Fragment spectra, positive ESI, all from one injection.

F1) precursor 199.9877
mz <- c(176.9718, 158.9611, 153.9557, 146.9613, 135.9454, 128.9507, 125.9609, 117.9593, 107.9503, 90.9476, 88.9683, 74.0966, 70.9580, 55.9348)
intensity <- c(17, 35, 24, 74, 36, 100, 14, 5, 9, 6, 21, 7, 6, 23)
Likely inorganic or metal-containing ion. Observed at 5.0 min.

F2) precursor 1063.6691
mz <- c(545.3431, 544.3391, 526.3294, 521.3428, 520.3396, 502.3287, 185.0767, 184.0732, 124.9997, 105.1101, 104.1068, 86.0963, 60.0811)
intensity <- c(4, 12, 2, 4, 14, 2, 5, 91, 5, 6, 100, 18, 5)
Fragments with one fitting formula: 104.1068 C5H14NO+, 86.0963 C5H12N+. Often a marker: 104.1068 (choline); isomers are possible. No confident formula. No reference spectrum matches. Observed at 5.0 min.

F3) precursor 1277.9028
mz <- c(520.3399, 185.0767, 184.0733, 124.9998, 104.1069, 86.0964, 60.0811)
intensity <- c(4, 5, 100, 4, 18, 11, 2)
Fragments with one fitting formula: 104.1069 C5H14NO+, 86.0964 C5H12N+. Often a marker: 104.1069 (choline); isomers are possible. No confident formula. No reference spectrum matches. Observed at 5.0 min.

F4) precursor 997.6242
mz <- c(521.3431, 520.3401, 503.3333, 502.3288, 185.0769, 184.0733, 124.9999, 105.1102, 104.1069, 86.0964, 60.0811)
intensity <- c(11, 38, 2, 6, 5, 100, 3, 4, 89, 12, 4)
Fragments with one fitting formula: 104.1069 C5H14NO+, 86.0964 C5H12N+. Often a marker: 104.1069 (choline); isomers are possible. No confident formula. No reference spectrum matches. Observed at 5.0 min.

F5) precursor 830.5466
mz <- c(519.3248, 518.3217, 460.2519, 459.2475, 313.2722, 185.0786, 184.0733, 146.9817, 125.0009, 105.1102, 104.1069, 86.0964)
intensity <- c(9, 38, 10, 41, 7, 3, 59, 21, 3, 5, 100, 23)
Tentatively CCCCCCCCCCCCCCCC(=O)OCC(COP(=O)([O-])OCC[N+](C)(C)C)OC(=O)CCCCCCCC1OOC(CCCCCCCC)O1 or a related isomer (C42H82NO11P, [M+Na]+). Observed at 5.1 min.
Ranked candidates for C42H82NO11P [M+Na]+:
  0.38 CCCCCCCCCCCCCCCC(=O)OCC(COP(=O)([O-])OCC[N+](C)(C)C)OC(=O)CCCCCCCC1OOC(CCCCCCCC)O1
  0.62 none of these
Peak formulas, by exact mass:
  86.0964: C5H12N+
  104.1069: C5H14NO+
  146.9817: C2H5NaO4P+
  313.2722: C19H37O3+

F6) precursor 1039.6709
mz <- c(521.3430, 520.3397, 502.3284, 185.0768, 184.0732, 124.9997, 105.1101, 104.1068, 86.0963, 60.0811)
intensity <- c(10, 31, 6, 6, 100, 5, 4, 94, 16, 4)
Ion formula probably C52H101N2O14P2+. Class: Glycerophospholipids. Observed at 5.0 min.
Peak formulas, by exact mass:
  60.0811: C3H10N+
  86.0963: C5H12N+
  104.1068: C5H14NO+
  124.9997: C2H6O4P+
  184.0732: C5H15NO4P+

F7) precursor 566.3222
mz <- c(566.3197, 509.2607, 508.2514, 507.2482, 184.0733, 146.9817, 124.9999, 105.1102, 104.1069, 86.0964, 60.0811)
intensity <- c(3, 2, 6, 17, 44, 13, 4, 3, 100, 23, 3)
C28H50NNaO7P+; most likely C28H50NO7P as [M+Na]+. No structure assigned. Class: Glycerophospholipids. Observed at 5.1 min.
Peak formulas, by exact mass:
  86.0964: C5H12N+
  104.1069: C5H14NO+
  146.9817: C2H5NaO4P+
  507.2482: C25H41NaO7P+ (loss of C3H9N)
  566.3197: C28H50NNaO7P+ precursor

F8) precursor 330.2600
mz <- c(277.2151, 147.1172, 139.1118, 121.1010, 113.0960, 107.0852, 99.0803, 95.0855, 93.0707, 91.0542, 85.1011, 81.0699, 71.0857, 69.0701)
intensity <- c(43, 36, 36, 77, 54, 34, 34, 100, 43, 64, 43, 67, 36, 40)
Fragments with one fitting formula: 121.1010 C9H13+, 107.0852 C8H11+, 95.0855 C7H11+, 93.0707 C7H9+, 91.0542 C7H7+, 85.1011 C6H13+, 81.0699 C6H9+, 71.0857 C5H11+, 69.0701 C5H9+. Often a marker: 91.0542 (benzyl or tropylium); isomers are possible. No confident formula. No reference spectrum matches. Observed at 5.0 min.

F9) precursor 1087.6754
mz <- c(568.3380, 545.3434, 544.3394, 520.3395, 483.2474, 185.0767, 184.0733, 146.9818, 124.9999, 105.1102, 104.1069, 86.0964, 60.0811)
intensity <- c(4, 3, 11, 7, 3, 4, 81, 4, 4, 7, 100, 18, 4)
Ion formula probably C56H101N2O14P2+. Observed at 5.0 min.
Peak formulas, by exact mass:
  86.0964: C5H12N+
  104.1069: C5H14NO+
  124.9999: C2H6O4P+
  184.0733: C5H15NO4P+

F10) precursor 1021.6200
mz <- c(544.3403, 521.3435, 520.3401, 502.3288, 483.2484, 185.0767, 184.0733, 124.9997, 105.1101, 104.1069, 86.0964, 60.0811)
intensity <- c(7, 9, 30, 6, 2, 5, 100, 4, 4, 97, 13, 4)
Fragments with one fitting formula: 104.1069 C5H14NO+, 86.0964 C5H12N+. Often a marker: 104.1069 (choline); isomers are possible. No confident formula. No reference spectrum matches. Observed at 5.0 min.

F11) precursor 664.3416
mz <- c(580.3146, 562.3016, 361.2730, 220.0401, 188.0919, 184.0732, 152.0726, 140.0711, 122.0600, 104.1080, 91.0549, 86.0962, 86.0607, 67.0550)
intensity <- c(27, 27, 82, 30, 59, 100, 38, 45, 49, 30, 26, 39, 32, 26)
Ion formula probably C31H55NO12P+. A better scan would help confirm this. Observed at 5.0 min.
Peak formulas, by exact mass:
  67.0550: C5H7+
  86.0607: C4H8NO+
  86.0962: C5H12N+
  91.0549: C7H7+
  104.1080: C5H14NO+
  122.0600: C7H8NO+
  140.0711: C7H10NO2+
  184.0732: C5H15NO4P+
  188.0919: C8H14NO4+
  361.2730: C23H37O3+

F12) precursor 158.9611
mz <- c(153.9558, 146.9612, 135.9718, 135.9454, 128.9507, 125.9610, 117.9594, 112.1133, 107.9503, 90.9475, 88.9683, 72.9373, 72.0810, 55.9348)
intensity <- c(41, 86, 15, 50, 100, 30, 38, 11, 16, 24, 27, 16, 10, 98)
Likely inorganic or metal-containing ion. Observed at 5.0 min.

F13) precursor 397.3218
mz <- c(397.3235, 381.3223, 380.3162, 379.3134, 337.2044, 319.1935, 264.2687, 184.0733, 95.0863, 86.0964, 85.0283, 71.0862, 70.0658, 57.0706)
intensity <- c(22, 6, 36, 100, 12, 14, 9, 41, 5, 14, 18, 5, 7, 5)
Fragments with one fitting formula: 95.0863 C7H11+, 86.0964 C5H12N+, 85.0283 C4H5O2+, 71.0862 C5H11+, 70.0658 C4H8N+, 57.0706 C4H9+. No confident formula. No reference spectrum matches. Observed at 5.0 min.

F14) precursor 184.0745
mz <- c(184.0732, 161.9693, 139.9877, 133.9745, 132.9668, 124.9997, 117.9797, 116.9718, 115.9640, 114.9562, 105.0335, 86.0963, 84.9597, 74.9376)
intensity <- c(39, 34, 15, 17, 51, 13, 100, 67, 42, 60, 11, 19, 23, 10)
Ion formula C5H15NO4P+; adduct and structure open. Some main peaks are unassigned, so the spectrum may be mixed. Observed at 5.0 min.

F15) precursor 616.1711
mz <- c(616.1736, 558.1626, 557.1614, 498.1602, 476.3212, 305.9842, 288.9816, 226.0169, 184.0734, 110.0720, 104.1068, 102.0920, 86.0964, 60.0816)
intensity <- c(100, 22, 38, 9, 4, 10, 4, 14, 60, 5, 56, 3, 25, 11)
Fragments with one fitting formula: 104.1068 C5H14NO+, 86.0964 C5H12N+, 60.0816 C3H10N+. Often a marker: 104.1068 (choline); isomers are possible. No confident formula. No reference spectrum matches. Observed at 4.9 min.

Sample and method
Organism: Homo sapiens
Mass spectrometer: Q Exactive
Preparation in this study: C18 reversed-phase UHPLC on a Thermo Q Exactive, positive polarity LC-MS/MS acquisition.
Method: C18 RP-UHPLC, positive mode, Q Exactive
Material: blood plasma
Dataset: ONR HumanStudy
Repository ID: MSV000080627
